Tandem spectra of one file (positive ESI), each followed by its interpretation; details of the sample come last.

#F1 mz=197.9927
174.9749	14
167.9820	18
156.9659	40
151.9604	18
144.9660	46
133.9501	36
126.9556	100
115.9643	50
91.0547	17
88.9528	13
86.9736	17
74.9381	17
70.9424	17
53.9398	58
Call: Reads as inorganic or metal-containing ion. Retention time: 5.5 min.

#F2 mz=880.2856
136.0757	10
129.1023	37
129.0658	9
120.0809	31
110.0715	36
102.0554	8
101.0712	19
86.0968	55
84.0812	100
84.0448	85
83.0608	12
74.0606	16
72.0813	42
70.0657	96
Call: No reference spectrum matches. No confident formula. Low-mass fragments fit 129.0658 C5H9N2O2+, 120.0809 C8H10N+, 110.0715 C5H8N3+, 102.0554 C4H8NO2+, 101.0712 C4H9N2O+, 86.0968 C5H12N+, 84.0812 C5H10N+, 84.0448 C4H6NO+, 83.0608 C4H7N2+, 74.0606 C3H8NO+, 72.0813 C4H10N+, 70.0657 C4H8N+. Retention time: 5.3 min.

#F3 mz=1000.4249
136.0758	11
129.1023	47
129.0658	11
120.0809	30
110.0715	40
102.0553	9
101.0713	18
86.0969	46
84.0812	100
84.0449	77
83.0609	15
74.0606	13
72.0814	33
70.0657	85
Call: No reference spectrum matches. No confident formula. Low-mass fragments fit 129.0658 C5H9N2O2+, 120.0809 C8H10N+, 110.0715 C5H8N3+, 102.0553 C4H8NO2+, 101.0713 C4H9N2O+, 86.0969 C5H12N+, 84.0812 C5H10N+, 84.0449 C4H6NO+, 83.0609 C4H7N2+, 74.0606 C3H8NO+, 72.0814 C4H10N+, 70.0657 C4H8N+. Retention time: 5.3 min.

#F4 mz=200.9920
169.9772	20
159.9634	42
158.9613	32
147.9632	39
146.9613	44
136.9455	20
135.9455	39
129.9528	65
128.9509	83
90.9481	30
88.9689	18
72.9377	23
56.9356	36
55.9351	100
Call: Reads as inorganic or metal-containing ion. Retention time: 6.1 min.

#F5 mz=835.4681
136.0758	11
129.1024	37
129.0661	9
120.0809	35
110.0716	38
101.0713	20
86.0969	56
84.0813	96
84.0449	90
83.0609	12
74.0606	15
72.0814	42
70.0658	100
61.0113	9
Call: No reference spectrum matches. No confident formula. Low-mass fragments fit 129.0661 C5H9N2O2+, 120.0809 C8H10N+, 110.0716 C5H8N3+, 101.0713 C4H9N2O+, 86.0969 C5H12N+, 84.0813 C5H10N+, 84.0449 C4H6NO+, 83.0609 C4H7N2+, 74.0606 C3H8NO+, 72.0814 C4H10N+, 70.0658 C4H8N+. Retention time: 5.2 min.

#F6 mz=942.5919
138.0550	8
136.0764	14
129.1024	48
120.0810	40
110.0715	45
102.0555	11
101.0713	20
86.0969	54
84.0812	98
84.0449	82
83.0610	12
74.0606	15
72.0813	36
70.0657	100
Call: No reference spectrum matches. No confident formula. Low-mass fragments fit 136.0764 C8H10NO+, 120.0810 C8H10N+, 110.0715 C5H8N3+, 102.0555 C4H8NO2+, 101.0713 C4H9N2O+, 86.0969 C5H12N+, 84.0812 C5H10N+, 84.0449 C4H6NO+, 83.0610 C4H7N2+, 74.0606 C3H8NO+, 72.0813 C4H10N+, 70.0657 C4H8N+. Retention time: 5.3 min.

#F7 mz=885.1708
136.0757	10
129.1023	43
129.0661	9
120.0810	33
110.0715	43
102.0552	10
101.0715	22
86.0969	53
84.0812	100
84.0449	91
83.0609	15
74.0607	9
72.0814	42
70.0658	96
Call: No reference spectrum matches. No confident formula. Low-mass fragments fit 129.0661 C5H9N2O2+, 120.0810 C8H10N+, 110.0715 C5H8N3+, 102.0552 C4H8NO2+, 101.0715 C4H9N2O+, 86.0969 C5H12N+, 84.0812 C5H10N+, 84.0449 C4H6NO+, 83.0609 C4H7N2+, 74.0607 C3H8NO+, 72.0814 C4H10N+, 70.0658 C4H8N+. Retention time: 5.3 min.

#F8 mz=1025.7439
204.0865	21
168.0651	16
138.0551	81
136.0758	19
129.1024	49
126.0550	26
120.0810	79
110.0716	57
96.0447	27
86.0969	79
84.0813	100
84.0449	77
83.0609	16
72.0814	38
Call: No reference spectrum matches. No confident formula. Low-mass fragments fit 120.0810 C8H10N+, 110.0716 C5H8N3+, 96.0447 C5H6NO+, 86.0969 C5H12N+, 84.0813 C5H10N+, 84.0449 C4H6NO+, 83.0609 C4H7N2+, 72.0814 C4H10N+. Retention time: 5.2 min.

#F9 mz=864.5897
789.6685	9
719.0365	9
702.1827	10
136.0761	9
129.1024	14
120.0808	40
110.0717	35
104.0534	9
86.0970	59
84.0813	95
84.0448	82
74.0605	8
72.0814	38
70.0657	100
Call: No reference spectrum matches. No confident formula. Low-mass fragments fit 136.0761 C8H10NO+, 120.0808 C8H10N+, 110.0717 C5H8N3+, 86.0970 C5H12N+, 84.0813 C5H10N+, 84.0448 C4H6NO+, 74.0605 C3H8NO+, 72.0814 C4H10N+, 70.0657 C4H8N+. Retention time: 5.8 min.

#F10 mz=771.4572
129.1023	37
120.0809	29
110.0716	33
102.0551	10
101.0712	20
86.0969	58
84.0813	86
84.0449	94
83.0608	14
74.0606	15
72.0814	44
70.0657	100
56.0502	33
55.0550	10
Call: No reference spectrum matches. No confident formula. Low-mass fragments fit 120.0809 C8H10N+, 110.0716 C5H8N3+, 102.0551 C4H8NO2+, 101.0712 C4H9N2O+, 86.0969 C5H12N+, 84.0813 C5H10N+, 84.0449 C4H6NO+, 83.0608 C4H7N2+, 74.0606 C3H8NO+, 72.0814 C4H10N+, 70.0657 C4H8N+, 56.0502 C3H6N+, 55.0550 C4H7+. Retention time: 5.3 min.

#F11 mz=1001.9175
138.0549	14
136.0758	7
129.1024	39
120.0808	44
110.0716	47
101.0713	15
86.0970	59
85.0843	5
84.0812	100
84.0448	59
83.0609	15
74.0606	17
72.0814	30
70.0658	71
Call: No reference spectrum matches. No confident formula. Low-mass fragments fit 120.0808 C8H10N+, 110.0716 C5H8N3+, 101.0713 C4H9N2O+, 86.0970 C5H12N+, 84.0812 C5H10N+, 84.0448 C4H6NO+, 83.0609 C4H7N2+, 74.0606 C3H8NO+, 72.0814 C4H10N+, 70.0658 C4H8N+. Retention time: 5.4 min.

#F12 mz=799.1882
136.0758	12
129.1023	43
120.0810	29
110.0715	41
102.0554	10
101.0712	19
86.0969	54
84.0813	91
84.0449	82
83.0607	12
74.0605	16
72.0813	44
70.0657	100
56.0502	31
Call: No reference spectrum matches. No confident formula. Low-mass fragments fit 120.0810 C8H10N+, 110.0715 C5H8N3+, 102.0554 C4H8NO2+, 101.0712 C4H9N2O+, 86.0969 C5H12N+, 84.0813 C5H10N+, 84.0449 C4H6NO+, 83.0607 C4H7N2+, 74.0605 C3H8NO+, 72.0813 C4H10N+, 70.0657 C4H8N+, 56.0502 C3H6N+. Retention time: 5.3 min.

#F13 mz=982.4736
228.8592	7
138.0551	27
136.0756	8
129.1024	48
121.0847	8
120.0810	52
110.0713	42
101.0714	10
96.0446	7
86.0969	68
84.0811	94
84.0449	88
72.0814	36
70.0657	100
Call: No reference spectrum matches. No confident formula. Low-mass fragments fit 120.0810 C8H10N+, 110.0713 C5H8N3+, 101.0714 C4H9N2O+, 96.0446 C5H6NO+, 86.0969 C5H12N+, 84.0811 C5H10N+, 84.0449 C4H6NO+, 72.0814 C4H10N+, 70.0657 C4H8N+. Retention time: 5.7 min.

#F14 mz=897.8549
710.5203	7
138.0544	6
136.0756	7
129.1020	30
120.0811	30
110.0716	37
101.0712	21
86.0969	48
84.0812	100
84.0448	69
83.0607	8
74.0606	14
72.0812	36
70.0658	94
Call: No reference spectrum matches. No confident formula. Low-mass fragments fit 120.0811 C8H10N+, 110.0716 C5H8N3+, 101.0712 C4H9N2O+, 86.0969 C5H12N+, 84.0812 C5H10N+, 84.0448 C4H6NO+, 83.0607 C4H7N2+, 74.0606 C3H8NO+, 72.0812 C4H10N+, 70.0658 C4H8N+. Retention time: 5.3 min.

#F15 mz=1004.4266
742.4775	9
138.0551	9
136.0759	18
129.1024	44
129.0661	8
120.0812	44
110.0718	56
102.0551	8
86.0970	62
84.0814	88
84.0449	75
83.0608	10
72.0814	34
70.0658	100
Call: Ion formula probably C50H58N11O12+. Retention time: 6.0 min.
Peak assignments: 138.0551 C7H8NO2+ | 136.0759 C8H10NO+ | 129.1024 C6H13N2O+ | 129.0661 C5H9N2O2+ | 120.0812 C8H10N+ | 110.0718 C5H8N3+ | 102.0551 C4H8NO2+ | 86.0970 C5H12N+ | 84.0814 C5H10N+ | 84.0449 C4H6NO+ | 83.0608 C4H7N2+ | 72.0814 C4H10N+ | 70.0658 C4H8N+

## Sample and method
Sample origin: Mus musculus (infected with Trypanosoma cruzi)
MS platform: Q Exactive
Health: acute Chagas disease
Latitude and longitude as deposited: 35.19 N, 97.44 W
Material: blood plasma
Treatment: vehicle
Extract: methanol (100%)
Method: polar C18, positive mode, Q Exactive
Project: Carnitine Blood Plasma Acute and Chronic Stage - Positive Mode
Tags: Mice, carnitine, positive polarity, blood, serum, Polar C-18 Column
